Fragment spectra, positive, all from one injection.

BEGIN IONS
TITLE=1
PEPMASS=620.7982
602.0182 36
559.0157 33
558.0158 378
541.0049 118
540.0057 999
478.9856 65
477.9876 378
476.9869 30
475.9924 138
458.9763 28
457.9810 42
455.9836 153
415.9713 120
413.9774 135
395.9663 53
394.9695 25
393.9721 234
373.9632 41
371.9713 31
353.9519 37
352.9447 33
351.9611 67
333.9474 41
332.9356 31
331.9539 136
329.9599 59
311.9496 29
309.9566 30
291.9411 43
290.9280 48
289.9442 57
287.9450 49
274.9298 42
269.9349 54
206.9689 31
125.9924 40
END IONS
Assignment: Likely inorganic or metal-containing ion. (p = 0.80). Observed at 1.0 min.

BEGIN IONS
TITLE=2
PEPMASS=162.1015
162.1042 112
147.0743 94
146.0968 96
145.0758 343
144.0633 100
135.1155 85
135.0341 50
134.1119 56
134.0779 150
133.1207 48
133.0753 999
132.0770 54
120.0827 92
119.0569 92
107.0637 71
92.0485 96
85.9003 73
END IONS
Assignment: Likely formula C9H11N3 ([M+H]+, ion C9H12N3+). This scan alone may not settle the call. (p = 0.88). Observed at 0.5 min.
Fragment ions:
  162.1042 precursor
  145.0758 C9H9N2+ loss of NH3
  133.0753 C8H9N2+ loss of CH3N
  120.0827 C8H10N+ loss of CH2N2
  92.0485 C6H6N+ loss of C3H6N2

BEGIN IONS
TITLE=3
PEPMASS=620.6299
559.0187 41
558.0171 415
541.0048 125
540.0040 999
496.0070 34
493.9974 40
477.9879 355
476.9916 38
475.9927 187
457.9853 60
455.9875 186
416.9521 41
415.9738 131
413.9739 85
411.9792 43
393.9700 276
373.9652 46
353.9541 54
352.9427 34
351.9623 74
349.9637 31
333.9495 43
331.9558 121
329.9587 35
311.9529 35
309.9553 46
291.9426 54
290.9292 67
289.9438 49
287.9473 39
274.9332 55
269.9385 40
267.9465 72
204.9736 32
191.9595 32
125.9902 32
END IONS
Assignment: Likely inorganic or metal-containing ion. (p = 0.80). Observed at 0.9 min.

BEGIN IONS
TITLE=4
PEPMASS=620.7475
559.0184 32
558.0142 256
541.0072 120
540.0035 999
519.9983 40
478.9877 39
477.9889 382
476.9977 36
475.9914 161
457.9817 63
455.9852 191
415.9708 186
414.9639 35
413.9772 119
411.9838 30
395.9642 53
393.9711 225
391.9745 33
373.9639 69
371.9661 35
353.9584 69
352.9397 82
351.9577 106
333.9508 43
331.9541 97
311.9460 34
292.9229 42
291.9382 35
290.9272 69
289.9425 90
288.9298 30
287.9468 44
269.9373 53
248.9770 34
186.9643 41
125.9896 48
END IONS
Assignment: Likely inorganic or metal-containing ion. (p = 0.80). Observed at 0.6 min.

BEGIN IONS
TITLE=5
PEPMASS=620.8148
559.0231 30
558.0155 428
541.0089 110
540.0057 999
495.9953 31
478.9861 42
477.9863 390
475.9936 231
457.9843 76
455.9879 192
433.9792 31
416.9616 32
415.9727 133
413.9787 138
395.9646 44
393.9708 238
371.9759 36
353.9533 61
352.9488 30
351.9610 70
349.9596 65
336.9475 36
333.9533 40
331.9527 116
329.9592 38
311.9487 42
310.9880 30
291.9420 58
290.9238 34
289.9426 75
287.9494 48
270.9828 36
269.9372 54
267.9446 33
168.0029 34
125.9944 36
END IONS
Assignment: Likely inorganic or metal-containing ion. (p = 0.80). Observed at 1.7 min.

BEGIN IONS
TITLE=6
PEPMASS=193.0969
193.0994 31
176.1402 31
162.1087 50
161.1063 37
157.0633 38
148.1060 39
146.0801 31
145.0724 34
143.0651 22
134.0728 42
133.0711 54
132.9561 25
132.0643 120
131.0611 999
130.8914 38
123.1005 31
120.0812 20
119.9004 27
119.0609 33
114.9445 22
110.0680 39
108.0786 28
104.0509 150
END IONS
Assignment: Best ion formula, uncertain: C10H13N2O2+. This scan alone may not settle the call. (p = 0.70). Observed at 0.9 min.
Fragment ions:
  193.0994 precursor
  131.0611 C8H7N2+ loss of C2H6O2
  104.0509 C7H6N+ loss of C3H7NO2

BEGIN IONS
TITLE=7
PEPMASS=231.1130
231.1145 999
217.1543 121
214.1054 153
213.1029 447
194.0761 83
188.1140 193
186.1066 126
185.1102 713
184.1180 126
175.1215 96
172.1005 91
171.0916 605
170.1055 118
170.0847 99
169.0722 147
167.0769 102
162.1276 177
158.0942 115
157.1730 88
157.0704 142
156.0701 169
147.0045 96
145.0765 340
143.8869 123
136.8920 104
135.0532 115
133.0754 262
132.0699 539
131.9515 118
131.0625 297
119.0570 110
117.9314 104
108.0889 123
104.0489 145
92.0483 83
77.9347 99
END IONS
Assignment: Best ion formula, uncertain: C13H15N2O2+. Observed at 1.6 min.

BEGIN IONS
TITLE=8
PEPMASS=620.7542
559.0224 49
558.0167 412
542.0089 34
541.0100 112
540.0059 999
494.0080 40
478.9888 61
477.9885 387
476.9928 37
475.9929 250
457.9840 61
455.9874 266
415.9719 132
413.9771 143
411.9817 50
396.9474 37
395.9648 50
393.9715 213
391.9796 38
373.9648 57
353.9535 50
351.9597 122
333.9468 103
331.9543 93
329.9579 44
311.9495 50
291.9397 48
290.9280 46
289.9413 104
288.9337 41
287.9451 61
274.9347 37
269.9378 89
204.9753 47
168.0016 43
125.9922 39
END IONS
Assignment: Likely inorganic or metal-containing ion. (p = 0.80). Observed at 1.1 min.

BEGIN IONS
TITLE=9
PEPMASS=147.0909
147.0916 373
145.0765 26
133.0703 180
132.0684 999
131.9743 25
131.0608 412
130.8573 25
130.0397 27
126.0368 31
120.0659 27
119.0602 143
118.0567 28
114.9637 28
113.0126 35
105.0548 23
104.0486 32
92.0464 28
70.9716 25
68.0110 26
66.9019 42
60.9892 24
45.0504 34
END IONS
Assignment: Mass differences fit C2H4 to 119.0602. Formula candidates: C9H11N2+, score 0.81. The first would be C9H10N2 as [M+H]+. Under C9H11N2+: fragments: 131.0608 C8H7N2+, 119.0602 C7H7N2+. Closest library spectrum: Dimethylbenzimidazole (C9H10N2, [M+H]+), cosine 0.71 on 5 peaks; too weak to name it. Observed at 1.0 min.

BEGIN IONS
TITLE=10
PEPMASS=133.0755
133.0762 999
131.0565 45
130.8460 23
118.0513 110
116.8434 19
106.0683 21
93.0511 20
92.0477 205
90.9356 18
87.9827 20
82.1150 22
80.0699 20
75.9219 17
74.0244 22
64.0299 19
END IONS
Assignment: Best ion formula, uncertain: C8H9N2+. This scan alone may not settle the call. (p = 0.90). Observed at 0.7 min.
Fragment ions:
  133.0762 precursor
  92.0477 C6H6N+ loss of C2H3N

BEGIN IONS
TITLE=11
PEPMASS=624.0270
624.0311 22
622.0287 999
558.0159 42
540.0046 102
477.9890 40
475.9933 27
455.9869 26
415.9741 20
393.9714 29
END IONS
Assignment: Likely inorganic or metal-containing ion. This scan alone may not settle the call. (p = 0.65). Observed at 1.1 min.

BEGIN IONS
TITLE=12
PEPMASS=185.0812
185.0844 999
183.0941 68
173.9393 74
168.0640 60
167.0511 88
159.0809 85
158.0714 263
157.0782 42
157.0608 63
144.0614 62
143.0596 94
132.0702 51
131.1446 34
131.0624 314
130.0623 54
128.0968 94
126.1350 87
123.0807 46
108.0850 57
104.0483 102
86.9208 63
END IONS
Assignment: Best ion formula, uncertain: C10H9N4+. This scan alone may not settle the call. Observed at 1.8 min.

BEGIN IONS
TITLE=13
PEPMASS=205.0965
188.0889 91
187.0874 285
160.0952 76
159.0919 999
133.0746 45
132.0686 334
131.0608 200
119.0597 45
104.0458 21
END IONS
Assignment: Tentatively 4-(1H-benzimidazol-2-yl)butanoic acid, O=C(O)CCCc1nc2ccccc2[nH]1 (C11H12N2O2, [M+H]+). (p = 0.61). Observed at 1.1 min.
Fragment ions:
  187.0874 C11H11N2O+ loss of H2O
  159.0919 C10H11N2+ loss of CH2O2
  131.0608 C8H7N2+ loss of C3H6O2
  119.0597 C7H7N2+ loss of C4H6O2
Possible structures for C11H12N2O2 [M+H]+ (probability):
  4-(1H-benzimidazol-2-yl)butanoic acid, O=C(O)CCCc1nc2ccccc2[nH]1 (0.61)
  4-(1H-pyrrolo[3,2-c]pyridin-4-yl)butanoic acid, O=C(O)CCCc1nccc2[nH]ccc12 (0.09)
  none of these (0.30)

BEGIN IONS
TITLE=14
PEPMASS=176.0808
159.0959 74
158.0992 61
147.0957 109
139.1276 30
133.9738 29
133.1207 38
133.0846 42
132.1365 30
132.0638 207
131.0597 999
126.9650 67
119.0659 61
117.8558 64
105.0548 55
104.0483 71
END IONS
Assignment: Mass differences fit CH3NO to 131.0597. Formula candidates: C9H10N3O+, score 0.14. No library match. Observed at 0.6 min.

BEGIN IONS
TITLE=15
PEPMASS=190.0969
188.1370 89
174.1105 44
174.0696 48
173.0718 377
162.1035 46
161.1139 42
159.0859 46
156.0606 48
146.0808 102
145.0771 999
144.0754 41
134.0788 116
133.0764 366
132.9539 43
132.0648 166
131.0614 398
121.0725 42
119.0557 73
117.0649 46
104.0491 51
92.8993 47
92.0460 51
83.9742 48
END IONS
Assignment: Likely formula C10H11N3O ([M+H]+, ion C10H12N3O+). This scan alone may not settle the call. (p = 0.86). Observed at 0.6 min.
Fragment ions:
  173.0718 C10H9N2O+ loss of NH3
  162.1035 C9H12N3+ loss of CO
  145.0771 C9H9N2+ loss of CH3NO
  133.0764 C8H9N2+ loss of C2H3NO
  131.0614 C8H7N2+ loss of C2H5NO
  104.0491 C7H6N+ loss of C3H6N2O

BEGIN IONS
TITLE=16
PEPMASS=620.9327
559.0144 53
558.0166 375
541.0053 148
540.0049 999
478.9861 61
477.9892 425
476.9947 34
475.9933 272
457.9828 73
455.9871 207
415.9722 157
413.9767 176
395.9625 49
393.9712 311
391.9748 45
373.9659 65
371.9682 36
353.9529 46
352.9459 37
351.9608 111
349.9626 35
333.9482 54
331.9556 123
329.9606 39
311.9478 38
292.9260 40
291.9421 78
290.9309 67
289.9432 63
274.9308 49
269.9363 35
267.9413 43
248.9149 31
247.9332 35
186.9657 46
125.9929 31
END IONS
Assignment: Likely inorganic or metal-containing ion. (p = 0.80). Observed at 0.7 min.

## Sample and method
MS platform: impact
This injection: extract: carbon solid-phase filter; method: injection 20 uL; material: sea surface water
Title: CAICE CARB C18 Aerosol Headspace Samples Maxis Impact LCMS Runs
Keywords: CAICE
Accession: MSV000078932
